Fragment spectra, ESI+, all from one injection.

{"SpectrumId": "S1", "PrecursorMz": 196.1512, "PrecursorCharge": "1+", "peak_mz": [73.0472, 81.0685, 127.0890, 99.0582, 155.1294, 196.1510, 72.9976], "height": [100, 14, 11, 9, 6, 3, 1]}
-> Likely siloxane background ion. Confidence 0.95. tR 1559 s.

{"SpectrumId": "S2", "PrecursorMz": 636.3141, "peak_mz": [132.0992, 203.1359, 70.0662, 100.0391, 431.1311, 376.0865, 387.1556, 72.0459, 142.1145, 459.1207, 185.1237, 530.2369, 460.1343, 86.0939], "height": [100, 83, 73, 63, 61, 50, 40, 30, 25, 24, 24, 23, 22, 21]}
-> Low-mass fragments fit 72.0459 C3H6NO+, 70.0662 C4H8N+. tR 1569 s.

{"SpectrumId": "S3", "PrecursorMz": 1271.6243, "peak_mz": [459.1284, 203.1429, 376.1017, 530.1993, 300.1882, 100.0377, 431.1376, 132.1002, 338.2003, 432.1320, 185.0873, 86.0610, 124.1161, 169.1329], "height": [100, 37, 28, 27, 26, 25, 25, 24, 17, 16, 15, 14, 14, 13], "annotation": ["", "C14H19O+", "", "", "", "", "", "", "", "", "", "C4H8NO+", "", "C9H17N2O+"]}
-> Tentatively Actinomycin X0(beta), Cc1c2oc3c(C)ccc(C(=O)NC4C(=O)NC(C(C)C)C(=O)N5CCCC5C(=O)N(C)CC(=O)N(C)C(C(C)C)C(=O)OC4C)c3nc-2c(C(=O)NC2C(=O)NC(C(C)C)C(=O)N3CC(O)CC3C(=O)N(C)CC(=O)N(C)C(C(C)C)C(=O)OC2C)c(N)c1=O or a related isomer (C62H86N12O17, [M+H]+). Class: Peptidomimetics. Confidence 0.58. tR 1570 s.
Candidates for C62H86N12O17 [M+H]+, with the chance of each: Actinomycin X0(beta), Cc1c2oc3c(C)ccc(C(=O)NC4C(=O)NC(C(C)C)C(=O)N5CCCC5C(=O)N(C)CC(=O)N(C)C(C(C)C)C(=O)OC4C)c3nc-2c(C(=O)NC2C(=O)NC(C(C)C)C(=O)N3CC(O)CC3C(=O)N(C)CC(=O)N(C)C(C(C)C)C(=O)OC2C)c(N)c1=O 31% | Cc1c2oc3c(C)c(O)c(N)c(C(=O)NC4C(=O)NC(C(C)C)C(=O)N5CCCC5C(=O)N(C)CC(=O)N(C)C(C(C)C)C(=O)OC4C)c3nc-2c(C(=O)NC2C(=O)NC(C(C)C)C(=O)N3CCCC3C(=O)N(C)CC(=O)N(C)C(C(C)C)C(=O)OC2C)cc1=O 11% | Cc1c2oc3c(C)ccc(C(=O)NC4C(=O)NC(C(C)C)C(=O)N5CC(O)CC5C(=O)N(C)CC(=O)N(C)C(C(C)C)C(=O)OC4C)c3nc-2c(C(=O)NC2C(=O)NC(C(C)C)C(=O)N3CCCC3C(=O)N(C)CC(=O)N(C)C(C(C)C)C(=O)OC2C)c(N)c1=O 10% | something else 48%

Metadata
Organism: Nocardia sp.
MS platform: 6530A Q-TOF LC/MS
Preparation in this study: Bacterial extracts at 300 ng/uL, 2 uL injection, reverse phase C18 LC, positive electrospray ionization on an Agilent 6530A Q-TOF.
Latitude and longitude as deposited: 26.59 N, 102.03 W
Strain: CC216A
Project: Mexican Actinobacterial Isolates
